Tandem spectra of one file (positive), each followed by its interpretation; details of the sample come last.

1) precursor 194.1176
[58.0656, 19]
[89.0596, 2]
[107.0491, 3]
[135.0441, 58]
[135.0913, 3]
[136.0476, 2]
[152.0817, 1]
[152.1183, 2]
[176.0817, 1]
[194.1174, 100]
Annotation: C11H16NO2+; most likely C11H16NO2 as [M]+. No structure assigned. Elutes at 5.7 min.
Annotated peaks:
58.0656 = C3H8N+
107.0491 = C7H7O+ (loss of C4H9NO)
135.0441 = C8H7O2+ (loss of C3H9N)
194.1174 = C11H16NO2+ (precursor)
Candidates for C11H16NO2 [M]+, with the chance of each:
0.57 (4-carboxyphenyl)methyl-trimethylazanium, C[N+](C)(C)Cc1ccc(C(=O)O)cc1
0.06 (3-carboxyphenyl)methyl-trimethylazanium, C[N+](C)(C)Cc1cccc(C(=O)O)c1
0.37 not listed

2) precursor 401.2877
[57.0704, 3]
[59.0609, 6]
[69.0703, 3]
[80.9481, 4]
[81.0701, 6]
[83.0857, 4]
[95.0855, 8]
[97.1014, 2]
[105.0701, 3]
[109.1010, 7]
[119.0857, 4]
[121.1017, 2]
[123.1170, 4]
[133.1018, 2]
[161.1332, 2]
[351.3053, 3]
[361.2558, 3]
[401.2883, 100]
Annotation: Fragments with one fitting formula: 161.1332 C12H17+, 133.1018 C10H13+, 123.1170 C9H15+, 121.1017 C9H13+, 119.0857 C9H11+, 109.1010 C8H13+, 105.0701 C8H9+, 97.1014 C7H13+, 95.0855 C7H11+, 83.0857 C6H11+, 81.0701 C6H9+, 69.0703 C5H9+, 59.0609 C2H7N2+, 57.0704 C4H9+. Ranked ion formulas (unconfirmed): C18H37N6O4+ (score 0.47, explains 90%). Elutes at 5.7 min.

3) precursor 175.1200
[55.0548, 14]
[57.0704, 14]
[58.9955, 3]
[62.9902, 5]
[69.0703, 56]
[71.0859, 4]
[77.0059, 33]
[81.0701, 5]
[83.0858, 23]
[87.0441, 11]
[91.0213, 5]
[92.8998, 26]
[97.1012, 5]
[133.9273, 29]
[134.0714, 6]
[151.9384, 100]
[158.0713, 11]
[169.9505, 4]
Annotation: Fragments with one fitting formula: 97.1012 C7H13+, 83.0858 C6H11+, 69.0703 C5H9+, 57.0704 C4H9+, 55.0548 C4H7+. Elutes at 5.7 min.

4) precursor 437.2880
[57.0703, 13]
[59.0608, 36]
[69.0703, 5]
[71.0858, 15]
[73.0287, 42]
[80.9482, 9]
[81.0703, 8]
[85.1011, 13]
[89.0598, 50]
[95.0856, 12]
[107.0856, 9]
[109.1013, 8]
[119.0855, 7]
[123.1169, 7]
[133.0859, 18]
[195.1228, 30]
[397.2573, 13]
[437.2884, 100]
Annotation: Ion formula probably C23H42NaO6+. Another ion of the same compound would help confirm this. Elutes at 5.7 min.
Annotated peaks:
57.0703 = C4H9+
69.0703 = C5H9+
71.0858 = C5H11+
73.0287 = C3H5O2+
81.0703 = C6H9+
85.1011 = C6H13+
95.0856 = C7H11+
107.0856 = C8H11+
109.1013 = C8H13+
119.0855 = C9H11+
123.1169 = C9H15+
195.1228 = C8H19O5+
437.2884 = C23H42NaO6+ (precursor)

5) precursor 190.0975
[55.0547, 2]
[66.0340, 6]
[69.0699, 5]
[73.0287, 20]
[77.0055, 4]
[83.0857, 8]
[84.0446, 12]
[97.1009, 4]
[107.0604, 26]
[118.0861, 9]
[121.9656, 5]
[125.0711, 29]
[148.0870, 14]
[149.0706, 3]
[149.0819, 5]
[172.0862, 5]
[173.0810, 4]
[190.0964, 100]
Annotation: C10H12N3O+; most likely C10H11N3O as [M+H]+. No structure assigned. Elutes at 5.8 min.
Annotated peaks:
55.0547 = C4H7+
66.0340 = C4H4N+
69.0699 = C5H9+
84.0446 = C4H6NO+
107.0604 = C6H7N2+ (loss of C4H5NO)
125.0711 = C6H9N2O+ (loss of C4H3N)
148.0870 = C8H10N3+ (loss of C2H2O)
149.0706 = C8H9N2O+ (loss of C2H3N)
172.0862 = C10H10N3+ (loss of H2O)
190.0964 = C10H12N3O+ (precursor)
Candidates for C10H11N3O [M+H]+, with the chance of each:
0.12 Cc1cc(C)n2c(=O)cc(C)nc2n1 (in silico)
0.88 not listed

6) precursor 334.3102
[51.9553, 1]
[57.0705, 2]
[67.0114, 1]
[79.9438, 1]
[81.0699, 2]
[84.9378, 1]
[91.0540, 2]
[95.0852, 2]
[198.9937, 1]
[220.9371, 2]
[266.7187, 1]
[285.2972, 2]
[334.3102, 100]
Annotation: Composition C22H40NO+; not identified further. Elutes at 5.8 min.

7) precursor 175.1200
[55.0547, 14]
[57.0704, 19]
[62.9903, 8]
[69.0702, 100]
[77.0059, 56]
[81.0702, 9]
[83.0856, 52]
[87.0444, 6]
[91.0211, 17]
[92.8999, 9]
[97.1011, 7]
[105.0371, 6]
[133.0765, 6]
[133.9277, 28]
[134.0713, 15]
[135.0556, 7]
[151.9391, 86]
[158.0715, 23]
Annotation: Fragments with one fitting formula: 97.1011 C7H13+, 83.0856 C6H11+, 81.0702 C6H9+, 69.0702 C5H9+, 57.0704 C4H9+, 55.0547 C4H7+. Elutes at 5.9 min.

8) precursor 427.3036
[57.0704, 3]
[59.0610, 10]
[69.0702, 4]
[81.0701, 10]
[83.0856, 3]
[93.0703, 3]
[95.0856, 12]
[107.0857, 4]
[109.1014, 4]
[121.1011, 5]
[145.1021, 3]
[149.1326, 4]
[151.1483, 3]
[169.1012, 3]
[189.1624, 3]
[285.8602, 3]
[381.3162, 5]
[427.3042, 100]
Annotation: Fragments with one fitting formula: 169.1012 C13H13+, 151.1483 C11H19+, 149.1326 C11H17+, 121.1011 C9H13+, 109.1014 C8H13+, 107.0857 C8H11+, 95.0856 C7H11+, 93.0703 C7H9+, 83.0856 C6H11+, 81.0701 C6H9+, 69.0702 C5H9+, 59.0610 C2H7N2+, 57.0704 C4H9+. Elutes at 5.9 min.

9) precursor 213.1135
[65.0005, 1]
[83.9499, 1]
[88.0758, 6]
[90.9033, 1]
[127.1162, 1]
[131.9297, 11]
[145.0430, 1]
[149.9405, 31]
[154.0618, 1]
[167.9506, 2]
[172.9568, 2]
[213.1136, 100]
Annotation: Likely inorganic or metal-containing ion. Elutes at 5.9 min.

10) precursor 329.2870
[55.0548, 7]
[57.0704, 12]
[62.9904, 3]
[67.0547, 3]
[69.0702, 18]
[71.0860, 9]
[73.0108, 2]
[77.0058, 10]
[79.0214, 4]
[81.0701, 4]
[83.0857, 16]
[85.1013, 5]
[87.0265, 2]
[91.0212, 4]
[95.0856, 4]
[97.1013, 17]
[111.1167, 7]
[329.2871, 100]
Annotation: Fragments with one fitting formula: 111.1167 C8H15+, 97.1013 C7H13+, 95.0856 C7H11+, 85.1013 C6H13+, 83.0857 C6H11+, 81.0701 C6H9+, 71.0860 C5H11+, 69.0702 C5H9+, 67.0547 C5H7+, 57.0704 C4H9+, 55.0548 C4H7+. Ranked ion formulas (unconfirmed): C20H41OS+ (score 0.10, explains 100%). Elutes at 5.9 min.

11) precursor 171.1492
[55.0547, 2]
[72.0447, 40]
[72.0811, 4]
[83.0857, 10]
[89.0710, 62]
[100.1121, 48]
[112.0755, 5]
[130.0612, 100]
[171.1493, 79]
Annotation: C9H19N2O+; most likely C9H18N2O as [M+H]+. No structure assigned. Elutes at 6.0 min.
Annotated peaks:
72.0447 = C3H6NO+ (loss of C6H13N)
72.0811 = C4H10N+ (loss of C5H9NO)
83.0857 = C6H11+ (loss of C3H8N2O)
89.0710 = C3H9N2O+ (loss of C6H10)
100.1121 = C6H14N+ (loss of C3H5NO)
112.0755 = C6H10NO+ (loss of C3H9N)
171.1493 = C9H19N2O+ (precursor)

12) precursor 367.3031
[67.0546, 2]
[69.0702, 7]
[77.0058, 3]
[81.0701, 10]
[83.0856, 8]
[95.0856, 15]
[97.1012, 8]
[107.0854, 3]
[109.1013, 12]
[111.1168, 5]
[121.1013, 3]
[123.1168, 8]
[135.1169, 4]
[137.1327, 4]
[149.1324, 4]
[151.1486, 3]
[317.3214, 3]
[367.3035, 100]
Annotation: Ranked ion formulas (unconfirmed): C23H43OS+ (score 0.50, explains 100%). Under C23H43OS+: peaks explained: 317.3214 C23H41+, 151.1486 C11H19+, 149.1324 C11H17+, 137.1327 C10H17+, 135.1169 C10H15+, 123.1168 C9H15+, 121.1013 C9H13+, 111.1168 C8H15+, 109.1013 C8H13+, 107.0854 C8H11+, 97.1012 C7H13+, 95.0856 C7H11+, 83.0856 C6H11+, 81.0701 C6H9+, 77.0058 C2H5OS+, 69.0702 C5H9+, 67.0546 C5H7+. Elutes at 6.0 min.

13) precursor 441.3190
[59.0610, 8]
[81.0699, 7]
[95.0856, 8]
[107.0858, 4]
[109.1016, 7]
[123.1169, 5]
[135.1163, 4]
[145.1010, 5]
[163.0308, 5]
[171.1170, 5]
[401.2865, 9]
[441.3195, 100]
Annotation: Ion formula probably C28H42NO3+. What was isolated is the M+1 isotope of that ion. Elutes at 6.0 min.

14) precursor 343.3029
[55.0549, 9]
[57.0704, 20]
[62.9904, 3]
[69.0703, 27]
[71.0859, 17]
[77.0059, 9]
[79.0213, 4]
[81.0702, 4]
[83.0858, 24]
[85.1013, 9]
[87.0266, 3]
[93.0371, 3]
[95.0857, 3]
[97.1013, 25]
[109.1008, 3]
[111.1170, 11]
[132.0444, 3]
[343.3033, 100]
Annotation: Fragments with one fitting formula: 111.1170 C8H15+, 109.1008 C8H13+, 97.1013 C7H13+, 95.0857 C7H11+, 85.1013 C6H13+, 83.0858 C6H11+, 81.0702 C6H9+, 71.0859 C5H11+, 69.0703 C5H9+, 57.0704 C4H9+, 55.0549 C4H7+. Ranked ion formulas (unconfirmed): C21H43OS+ (score 0.13, explains 91%). Elutes at 6.1 min.

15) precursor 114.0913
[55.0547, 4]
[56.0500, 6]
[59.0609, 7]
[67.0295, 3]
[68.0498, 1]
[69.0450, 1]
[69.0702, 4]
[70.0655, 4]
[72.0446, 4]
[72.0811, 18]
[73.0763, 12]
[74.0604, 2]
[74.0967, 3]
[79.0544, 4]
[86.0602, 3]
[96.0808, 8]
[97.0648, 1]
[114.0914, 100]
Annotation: C6H12NO+; most likely C6H11NO as [M+H]+. No structure assigned. Elutes at 6.1 min.
Annotated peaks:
55.0547 = C4H7+ (loss of C2H5NO)
56.0500 = C3H6N+ (loss of C3H6O)
68.0498 = C4H6N+ (loss of C2H6O)
69.0702 = C5H9+ (loss of CH3NO)
70.0655 = C4H8N+ (loss of C2H4O)
72.0446 = C3H6NO+ (loss of C3H6)
72.0811 = C4H10N+ (loss of C2H2O)
74.0604 = C3H8NO+ (loss of C3H4)
79.0544 = C6H7+ (loss of H2O + NH3)
86.0602 = C4H8NO+ (loss of C2H4)
96.0808 = C6H10N+ (loss of H2O)
97.0648 = C6H9O+ (loss of NH3)
114.0914 = C6H12NO+ (precursor)
Candidates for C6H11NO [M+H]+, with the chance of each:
0.22 Caprolactam, OC1=NCCCCC1
0.07 3-iminohexan-2-one, CCCC(=N)C(C)=O
0.04 4-iminohexan-2-one, CCC(=N)CC(C)=O
0.67 not listed

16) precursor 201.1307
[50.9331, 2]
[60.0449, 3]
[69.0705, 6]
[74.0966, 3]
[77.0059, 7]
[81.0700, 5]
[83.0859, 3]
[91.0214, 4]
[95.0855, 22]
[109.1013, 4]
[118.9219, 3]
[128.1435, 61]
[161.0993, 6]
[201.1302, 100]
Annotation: Ion formula probably C11H21OS+. A better scan would help confirm this. Elutes at 6.1 min.

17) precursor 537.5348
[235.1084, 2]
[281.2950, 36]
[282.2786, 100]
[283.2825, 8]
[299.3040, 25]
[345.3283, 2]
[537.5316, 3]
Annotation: [M+H]+ of C34H68N2O2; probably N-[2-(hexadecanoylamino)ethyl]hexadecanamide, CCCCCCCCCCCCCCCC(=O)NCCNC(=O)CCCCCCCCCCCCCCC or a near isomer. Likely class: Fatty Acyls. Elutes at 6.1 min.
Annotated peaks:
281.2950 = C18H37N2+
282.2786 = C18H36NO+
537.5316 = C34H69N2O2+ (precursor)
Candidates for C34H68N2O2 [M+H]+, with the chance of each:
0.72 N-[2-(hexadecanoylamino)ethyl]hexadecanamide, CCCCCCCCCCCCCCCC(=O)NCCNC(=O)CCCCCCCCCCCCCCC
0.04 2-hexyl-N-[2-(2-hexyldecanoylamino)ethyl]decanamide, CCCCCCCCC(CCCCCC)C(=O)NCCNC(=O)C(CCCCCC)CCCCCCCC
0.24 not listed

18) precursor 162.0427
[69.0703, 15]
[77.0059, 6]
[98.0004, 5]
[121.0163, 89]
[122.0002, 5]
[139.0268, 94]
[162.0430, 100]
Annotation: Reads as calcium adduct ion (CaC2H10N4O2+). Elutes at 6.2 min.

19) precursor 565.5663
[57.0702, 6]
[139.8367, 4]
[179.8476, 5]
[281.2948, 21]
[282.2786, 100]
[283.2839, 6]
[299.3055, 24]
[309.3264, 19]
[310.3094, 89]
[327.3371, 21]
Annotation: [M+H]+ of C36H72N2O2; probably N-[2-(hexadecanoylamino)ethyl]octadecanamide, CCCCCCCCCCCCCCCCCC(=O)NCCNC(=O)CCCCCCCCCCCCCCC or a near isomer. Likely class: Fatty Acyls. Elutes at 6.2 min.
Annotated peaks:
57.0702 = C4H9+
281.2948 = C18H37N2+
282.2786 = C18H36NO+
299.3055 = C18H39N2O+
309.3264 = C20H41N2+
327.3371 = C20H43N2O+
Candidates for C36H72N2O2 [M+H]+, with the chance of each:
0.73 N-[2-(hexadecanoylamino)ethyl]octadecanamide, CCCCCCCCCCCCCCCCCC(=O)NCCNC(=O)CCCCCCCCCCCCCCC
0.27 not listed

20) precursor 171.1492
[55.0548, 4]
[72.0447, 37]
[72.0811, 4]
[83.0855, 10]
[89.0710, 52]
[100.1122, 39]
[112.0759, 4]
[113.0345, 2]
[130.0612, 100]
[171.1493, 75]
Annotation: C9H19N2O+; most likely C9H18N2O as [M+H]+. No structure assigned. Elutes at 6.2 min.
Annotated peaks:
72.0447 = C3H6NO+ (loss of C6H13N)
83.0855 = C6H11+ (loss of C3H8N2O)
89.0710 = C3H9N2O+ (loss of C6H10)
100.1122 = C6H14N+ (loss of C3H5NO)
112.0759 = C6H10NO+ (loss of C3H9N)
171.1493 = C9H19N2O+ (precursor)

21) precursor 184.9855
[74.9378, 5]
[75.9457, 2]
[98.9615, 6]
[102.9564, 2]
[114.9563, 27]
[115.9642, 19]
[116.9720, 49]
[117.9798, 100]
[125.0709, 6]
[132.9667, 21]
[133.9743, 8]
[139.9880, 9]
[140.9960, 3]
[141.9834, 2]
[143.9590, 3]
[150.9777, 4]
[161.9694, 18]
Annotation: Likely inorganic or metal-containing ion. Elutes at 6.2 min.

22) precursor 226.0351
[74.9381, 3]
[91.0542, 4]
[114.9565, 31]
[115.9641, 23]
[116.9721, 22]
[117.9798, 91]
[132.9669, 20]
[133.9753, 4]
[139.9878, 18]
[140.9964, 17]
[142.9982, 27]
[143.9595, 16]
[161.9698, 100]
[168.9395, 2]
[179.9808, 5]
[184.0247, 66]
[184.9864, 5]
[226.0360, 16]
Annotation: Likely inorganic or metal-containing ion. A better scan would help confirm this. Elutes at 6.2 min.

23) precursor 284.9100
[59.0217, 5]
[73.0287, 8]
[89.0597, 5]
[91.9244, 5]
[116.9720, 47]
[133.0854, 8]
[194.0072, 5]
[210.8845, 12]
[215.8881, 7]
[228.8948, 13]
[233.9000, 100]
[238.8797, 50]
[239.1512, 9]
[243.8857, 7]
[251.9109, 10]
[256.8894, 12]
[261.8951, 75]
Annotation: Likely inorganic or metal-containing ion. Elutes at 6.2 min.

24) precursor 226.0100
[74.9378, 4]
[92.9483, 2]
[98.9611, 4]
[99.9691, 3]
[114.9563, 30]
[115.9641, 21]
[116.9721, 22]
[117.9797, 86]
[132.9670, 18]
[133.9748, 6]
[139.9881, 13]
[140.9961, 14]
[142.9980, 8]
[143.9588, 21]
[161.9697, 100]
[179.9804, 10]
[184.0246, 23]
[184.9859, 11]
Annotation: Likely inorganic or metal-containing ion. Elutes at 6.2 min.

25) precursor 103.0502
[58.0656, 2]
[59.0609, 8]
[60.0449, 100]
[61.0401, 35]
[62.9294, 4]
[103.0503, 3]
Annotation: [M+H]+ of C3H6N2O2, probably Acetylurea, CC(=O)NC(N)=O. Elutes at 6.2 min.
Annotated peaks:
59.0609 = C2H7N2+ (loss of CO2)
60.0449 = C2H6NO+ (loss of HNCO)
103.0503 = C3H7N2O2+ (precursor)
Candidates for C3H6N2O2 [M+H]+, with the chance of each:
0.80 Acetylurea, CC(=O)NC(N)=O
0.20 not listed

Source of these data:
Source given for the study: environmental samples
Acquired on: Q Exactive
Preparation in this study: C18 reversed-phase UHPLC on a Thermo Q Exactive, positive-mode data-dependent LC-MS/MS.
Run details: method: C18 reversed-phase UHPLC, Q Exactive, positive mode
Dataset: EMP 500 Metabolomics
Keywords: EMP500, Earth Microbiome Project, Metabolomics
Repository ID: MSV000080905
